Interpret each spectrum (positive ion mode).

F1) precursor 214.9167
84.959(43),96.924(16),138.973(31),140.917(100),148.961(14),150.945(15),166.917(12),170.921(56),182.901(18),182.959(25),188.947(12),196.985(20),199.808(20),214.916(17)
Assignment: Reads as inorganic or metal-containing ion. This scan alone may not settle the call. Confidence 0.78. Retention time: 531 s.

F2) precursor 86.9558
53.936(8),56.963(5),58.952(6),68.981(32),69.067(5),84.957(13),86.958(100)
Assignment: Reads as inorganic or metal-containing ion. Confidence 0.80. Retention time: 575 s.

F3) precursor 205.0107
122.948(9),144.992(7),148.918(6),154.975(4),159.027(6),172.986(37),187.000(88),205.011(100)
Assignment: Precursor loses H2O to 187.000. Ranked ion formulas (unconfirmed): C3H10O8P+ (55% of fragment height). Top candidate: [M+H]+ of C3H9O8P. Assuming C3H10O8P+: main product ions: 187.000 C3H8O7P+, 172.986 C2H6O7P+, 154.975 C2H4O6P+, 122.948 CO5P+. Retention time: 561 s.

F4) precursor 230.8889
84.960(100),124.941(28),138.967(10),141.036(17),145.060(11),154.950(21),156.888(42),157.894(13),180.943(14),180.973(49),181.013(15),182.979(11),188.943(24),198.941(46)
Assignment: Precursor loses C2H2O3 to 156.888. Retention time: 502 s.

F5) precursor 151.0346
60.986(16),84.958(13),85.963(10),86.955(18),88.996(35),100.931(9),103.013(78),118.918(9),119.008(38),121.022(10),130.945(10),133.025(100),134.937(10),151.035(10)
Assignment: Precursor loses H2O to 133.025, CH4O to 119.008. Retention time: 511 s.

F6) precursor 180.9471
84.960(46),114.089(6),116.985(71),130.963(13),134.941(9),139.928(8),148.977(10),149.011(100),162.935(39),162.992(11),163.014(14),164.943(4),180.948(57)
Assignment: Reads as inorganic or metal-containing ion. Confidence 0.80. Retention time: 519 s.

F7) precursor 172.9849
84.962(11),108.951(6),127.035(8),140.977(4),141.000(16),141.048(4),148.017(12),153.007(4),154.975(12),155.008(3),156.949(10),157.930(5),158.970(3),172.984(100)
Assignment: Reads as inorganic or metal-containing ion. This scan alone may not settle the call. Confidence 0.76. Retention time: 549 s.

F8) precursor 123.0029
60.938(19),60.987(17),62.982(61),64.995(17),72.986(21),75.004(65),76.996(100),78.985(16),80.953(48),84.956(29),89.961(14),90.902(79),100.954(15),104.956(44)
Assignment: Reads as inorganic or metal-containing ion. This scan alone may not settle the call. Confidence 0.72. Retention time: 476 s.

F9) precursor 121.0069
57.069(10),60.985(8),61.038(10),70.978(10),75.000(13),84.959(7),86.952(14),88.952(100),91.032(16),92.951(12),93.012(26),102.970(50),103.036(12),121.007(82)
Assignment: Reads as inorganic or metal-containing ion. Confidence 0.80. Retention time: 567 s.

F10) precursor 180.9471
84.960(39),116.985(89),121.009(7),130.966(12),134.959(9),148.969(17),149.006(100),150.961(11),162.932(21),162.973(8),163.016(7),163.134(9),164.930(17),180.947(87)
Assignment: Likely calcium adduct ion: CaC2H5O5S+. Confidence 0.63. Retention time: 553 s.

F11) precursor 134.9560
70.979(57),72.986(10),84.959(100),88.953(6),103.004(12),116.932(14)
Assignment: Reads as inorganic or metal-containing ion. Confidence 0.80. Retention time: 508 s.

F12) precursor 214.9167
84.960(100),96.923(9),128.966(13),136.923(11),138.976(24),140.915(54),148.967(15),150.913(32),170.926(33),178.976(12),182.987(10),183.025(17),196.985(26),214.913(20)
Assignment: Reads as inorganic or metal-containing ion. This scan alone may not settle the call. Confidence 0.76. Retention time: 592 s.

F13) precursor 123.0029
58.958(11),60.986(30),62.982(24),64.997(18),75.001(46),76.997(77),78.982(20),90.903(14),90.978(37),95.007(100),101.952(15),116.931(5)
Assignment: Reads as inorganic or metal-containing ion. This scan alone may not settle the call. Confidence 0.71. Retention time: 507 s.

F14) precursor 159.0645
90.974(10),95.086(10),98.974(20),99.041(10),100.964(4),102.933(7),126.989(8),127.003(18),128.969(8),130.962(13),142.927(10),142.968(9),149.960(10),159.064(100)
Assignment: Ion formula probably C7H11O4+. This scan alone may not settle the call. Retention time: 512 s.

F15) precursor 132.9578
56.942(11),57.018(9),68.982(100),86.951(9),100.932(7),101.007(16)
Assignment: Reads as inorganic or metal-containing ion. Confidence 0.80. Retention time: 529 s.

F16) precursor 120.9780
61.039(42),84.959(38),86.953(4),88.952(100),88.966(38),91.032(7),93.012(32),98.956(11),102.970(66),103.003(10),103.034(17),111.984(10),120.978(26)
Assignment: Reads as inorganic or metal-containing ion. This scan alone may not settle the call. Confidence 0.77. Retention time: 502 s.

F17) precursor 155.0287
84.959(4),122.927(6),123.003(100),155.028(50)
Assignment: Precursor loses CH4O to 123.003. Ranked ion formulas (unconfirmed): C6H7N2OS+ (46% of fragment height). Top candidate: [M+H]+ of C6H6N2OS. Retention time: 522 s.

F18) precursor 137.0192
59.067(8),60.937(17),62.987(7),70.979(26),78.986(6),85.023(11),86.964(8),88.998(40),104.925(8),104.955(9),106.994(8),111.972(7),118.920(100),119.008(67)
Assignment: Reads as inorganic or metal-containing ion. Confidence 0.80. Retention time: 475 s.

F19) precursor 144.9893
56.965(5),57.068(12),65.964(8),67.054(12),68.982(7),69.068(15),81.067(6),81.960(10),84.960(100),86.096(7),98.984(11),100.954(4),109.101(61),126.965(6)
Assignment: Precursor loses CH2O2 to 98.984. Retention time: 573 s.

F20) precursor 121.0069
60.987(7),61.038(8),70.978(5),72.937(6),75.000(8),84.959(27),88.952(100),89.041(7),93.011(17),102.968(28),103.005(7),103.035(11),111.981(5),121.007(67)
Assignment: Reads as inorganic or metal-containing ion. Confidence 0.80. Retention time: 505 s.

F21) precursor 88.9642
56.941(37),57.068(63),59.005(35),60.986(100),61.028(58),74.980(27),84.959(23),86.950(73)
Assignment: Reads as inorganic or metal-containing ion. Confidence 0.80. Retention time: 517 s.

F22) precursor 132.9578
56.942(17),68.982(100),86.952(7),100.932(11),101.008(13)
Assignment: Reads as inorganic or metal-containing ion. Confidence 0.80. Retention time: 590 s.

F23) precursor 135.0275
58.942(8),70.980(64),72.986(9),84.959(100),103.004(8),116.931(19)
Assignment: Reads as inorganic or metal-containing ion. Confidence 0.80. Retention time: 516 s.

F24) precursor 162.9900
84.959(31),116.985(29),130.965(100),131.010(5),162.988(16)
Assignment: Reads as inorganic or metal-containing ion. Confidence 0.80. Retention time: 583 s.

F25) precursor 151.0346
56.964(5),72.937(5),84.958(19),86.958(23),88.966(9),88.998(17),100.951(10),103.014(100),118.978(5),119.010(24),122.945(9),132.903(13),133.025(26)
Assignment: Ranked ion formulas (unconfirmed): C3H7N2O5+ (38% of fragment height). Top candidate: [M+H]+ of C3H6N2O5. Assuming C3H7N2O5+: peaks explained: 133.025 C3H5N2O4+, 119.010 C2H3N2O4+, 103.014 C2H3N2O3+. Retention time: 541 s.

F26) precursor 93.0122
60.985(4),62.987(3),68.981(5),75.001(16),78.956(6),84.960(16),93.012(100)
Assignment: Ion formula probably CH5N2OS+. The call may need more than this one scan. Retention time: 498 s.

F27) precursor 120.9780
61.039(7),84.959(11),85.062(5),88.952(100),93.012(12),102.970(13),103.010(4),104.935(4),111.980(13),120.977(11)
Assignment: Reads as inorganic or metal-containing ion. This scan alone may not settle the call. Confidence 0.69. Retention time: 563 s.

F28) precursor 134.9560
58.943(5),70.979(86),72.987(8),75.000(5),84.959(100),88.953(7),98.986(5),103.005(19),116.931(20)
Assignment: Reads as inorganic or metal-containing ion. Confidence 0.80. Retention time: 574 s.

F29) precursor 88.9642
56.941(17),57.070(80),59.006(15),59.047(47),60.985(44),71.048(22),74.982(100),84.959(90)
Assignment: Reads as inorganic or metal-containing ion. This scan alone may not settle the call. Confidence 0.56. Retention time: 542 s.

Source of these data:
Mass spectrometer: 6545 Q-TOF LC/MS
Run type: blank
Data set: Untargeted metabolomics of mice BALF (treatment of ARDS with EVs) (POS mode 1E4 1E3)
